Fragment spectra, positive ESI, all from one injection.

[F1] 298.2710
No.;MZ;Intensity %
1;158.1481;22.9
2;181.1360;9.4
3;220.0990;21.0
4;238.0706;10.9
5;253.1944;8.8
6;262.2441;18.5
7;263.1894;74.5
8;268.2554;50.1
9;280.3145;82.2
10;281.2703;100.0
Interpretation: Ion formula probably C18H36NO2+. Some main peaks are unassigned, so the spectrum may be mixed. tR 1297 s.

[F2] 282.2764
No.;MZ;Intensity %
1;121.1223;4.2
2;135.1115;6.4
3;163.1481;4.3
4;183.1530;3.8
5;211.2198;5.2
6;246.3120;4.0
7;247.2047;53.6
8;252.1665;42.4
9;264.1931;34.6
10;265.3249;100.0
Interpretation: Ion formula probably C18H36NO+. Some main peaks are unassigned, so the spectrum may be mixed. tR 1300 s.

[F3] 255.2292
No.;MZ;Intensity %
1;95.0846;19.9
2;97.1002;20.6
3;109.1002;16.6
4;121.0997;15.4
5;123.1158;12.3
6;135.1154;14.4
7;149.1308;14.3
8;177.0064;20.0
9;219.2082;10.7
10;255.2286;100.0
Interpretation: Neutral losses: 2 H2O to 219.2082. Ion formula probably C16H31O2+. Confidence 0.80. tR 1302 s.

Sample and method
Organism or sample type: Homo sapiens
Acquired on: LTQ Orbitrap Velos
Preparation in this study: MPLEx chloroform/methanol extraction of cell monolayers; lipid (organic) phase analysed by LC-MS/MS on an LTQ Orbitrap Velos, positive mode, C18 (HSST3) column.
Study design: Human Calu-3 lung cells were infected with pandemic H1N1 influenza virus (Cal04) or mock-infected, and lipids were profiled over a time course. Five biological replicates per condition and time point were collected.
This injection: method: lipidomics LC-MS/MS, positive mode, C18 column, LTQ Orbitrap Velos; material: cultured lung cells, lipid extract; extract: MPLEx chloroform/methanol, organic phase (lipids); time: 24 h; strain: Calu-3; treatment: pandemic H1N1 influenza virus (Cal04)
Study: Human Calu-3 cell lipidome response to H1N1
